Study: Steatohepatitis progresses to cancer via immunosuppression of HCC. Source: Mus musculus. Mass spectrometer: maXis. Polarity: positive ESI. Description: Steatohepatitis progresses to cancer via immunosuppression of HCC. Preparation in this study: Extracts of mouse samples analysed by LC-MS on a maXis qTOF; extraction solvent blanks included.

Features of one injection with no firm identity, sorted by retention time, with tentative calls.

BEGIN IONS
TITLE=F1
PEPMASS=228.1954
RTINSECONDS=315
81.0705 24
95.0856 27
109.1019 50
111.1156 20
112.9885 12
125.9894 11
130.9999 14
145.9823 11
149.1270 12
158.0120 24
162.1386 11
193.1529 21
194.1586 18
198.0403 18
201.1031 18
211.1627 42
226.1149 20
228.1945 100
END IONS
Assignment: The ion is C13H26NO2+.

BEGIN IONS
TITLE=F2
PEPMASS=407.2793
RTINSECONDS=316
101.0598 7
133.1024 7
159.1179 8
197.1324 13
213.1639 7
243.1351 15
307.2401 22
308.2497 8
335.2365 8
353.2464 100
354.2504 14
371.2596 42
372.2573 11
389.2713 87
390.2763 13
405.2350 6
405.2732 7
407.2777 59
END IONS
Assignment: Tentatively 3-alpha-7-beta-12-keto, CC(CCC(=O)O)C1CCC2C3C(O)CC4CC(O)CCC4(C)C3CC(=O)C12C (C24H38O5, [M+H]+). Class: Steroids and steroid derivatives. (p = 0.55).
Peak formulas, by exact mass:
  101.0598 = C5H9O2+
  197.1324 = C15H17+
  213.1639 = C16H21+
  307.2401 = C23H31+
  335.2365 = C24H31O+ loss of H8O4
  353.2464 = C24H33O2+ loss of 3 H2O
  371.2596 = C24H35O3+ loss of 2 H2O
  407.2777 = precursor
Chance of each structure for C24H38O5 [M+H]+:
  3-alpha-7-beta-12-keto, CC(CCC(=O)O)C1CCC2C3C(O)CC4CC(O)CCC4(C)C3CC(=O)C12C 55%
  3alpha,12beta-Dihydroxy-11-oxo-5beta-cholan-24-oic Acid, CC(CCC(=O)O)C1CCC2C3CCC4CC(O)CCC4(C)C3C(=O)C(O)C12C 5%
  CC(CCC(=O)O)C1CC(=O)C2C3CCC4CC(O)CCC4(C)C3CC(O)C12C 4%
  none of these 36%

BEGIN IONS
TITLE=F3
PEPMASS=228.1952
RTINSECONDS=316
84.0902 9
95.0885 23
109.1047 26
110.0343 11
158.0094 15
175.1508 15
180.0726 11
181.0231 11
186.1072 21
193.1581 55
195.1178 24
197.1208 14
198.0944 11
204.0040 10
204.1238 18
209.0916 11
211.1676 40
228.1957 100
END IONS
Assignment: The ion is C13H26NO2+.

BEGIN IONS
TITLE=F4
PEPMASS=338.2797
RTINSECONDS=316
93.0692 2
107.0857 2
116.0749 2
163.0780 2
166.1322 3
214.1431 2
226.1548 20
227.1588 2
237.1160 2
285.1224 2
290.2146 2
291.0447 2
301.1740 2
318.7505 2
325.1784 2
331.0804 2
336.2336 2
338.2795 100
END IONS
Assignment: Ion formula probably C19H36N3O2+. (p = 0.58).
Peak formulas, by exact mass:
  93.0692 = C7H9+
  107.0857 = C8H11+
  226.1548 = C11H20N3O2+
  338.2795 = precursor

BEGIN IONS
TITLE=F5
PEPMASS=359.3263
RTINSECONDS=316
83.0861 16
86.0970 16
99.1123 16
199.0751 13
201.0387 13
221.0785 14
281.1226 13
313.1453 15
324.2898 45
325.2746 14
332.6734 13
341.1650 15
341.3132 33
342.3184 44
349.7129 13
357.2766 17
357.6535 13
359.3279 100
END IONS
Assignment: Ion formula probably C20H43N2O3+. This scan alone may not settle the call. Some main peaks are unassigned, so the spectrum may be mixed.

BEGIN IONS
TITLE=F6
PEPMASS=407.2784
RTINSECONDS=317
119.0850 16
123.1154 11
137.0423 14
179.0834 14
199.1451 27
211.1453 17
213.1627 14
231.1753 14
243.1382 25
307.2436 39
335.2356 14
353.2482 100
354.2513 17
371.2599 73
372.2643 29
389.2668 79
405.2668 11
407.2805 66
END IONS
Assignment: Tentatively 3-alpha-7-beta-12-keto, CC(CCC(=O)O)C1CCC2C3C(O)CC4CC(O)CCC4(C)C3CC(=O)C12C (C24H38O5, [M+H]+). (p = 0.53).
Peak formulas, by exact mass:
  119.0850 = C9H11+
  213.1627 = C16H21+
  231.1753 = C16H23O+
  307.2436 = C23H31+
  335.2356 = C24H31O+ loss of H8O4
  353.2482 = C24H33O2+ loss of 3 H2O
  371.2599 = C24H35O3+ loss of 2 H2O
  389.2668 = C24H37O4+ loss of H2O
  407.2805 = precursor
Chance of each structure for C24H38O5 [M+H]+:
  3-alpha-7-beta-12-keto, CC(CCC(=O)O)C1CCC2C3C(O)CC4CC(O)CCC4(C)C3CC(=O)C12C 53%
  3alpha,12beta-Dihydroxy-11-oxo-5beta-cholan-24-oic Acid, CC(CCC(=O)O)C1CCC2C3CCC4CC(O)CCC4(C)C3C(=O)C(O)C12C 5%
  CC(CCC(=O)O)C1CC(=O)C2C3CCC4CC(O)CCC4(C)C3CC(O)C12C 4%
  none of these 38%

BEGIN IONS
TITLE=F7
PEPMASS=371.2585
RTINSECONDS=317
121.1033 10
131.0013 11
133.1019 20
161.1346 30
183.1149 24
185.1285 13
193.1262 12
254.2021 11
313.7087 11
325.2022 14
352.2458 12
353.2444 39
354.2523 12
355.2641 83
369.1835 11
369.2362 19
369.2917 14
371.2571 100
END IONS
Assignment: Ion formula probably C24H35O3+. Possibly formed in the source.

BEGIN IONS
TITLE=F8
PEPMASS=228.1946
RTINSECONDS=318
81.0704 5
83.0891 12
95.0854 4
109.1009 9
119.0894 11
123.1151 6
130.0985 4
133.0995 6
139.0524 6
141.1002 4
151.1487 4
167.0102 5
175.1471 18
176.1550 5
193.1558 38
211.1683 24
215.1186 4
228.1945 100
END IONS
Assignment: The ion is C13H26NO2+.
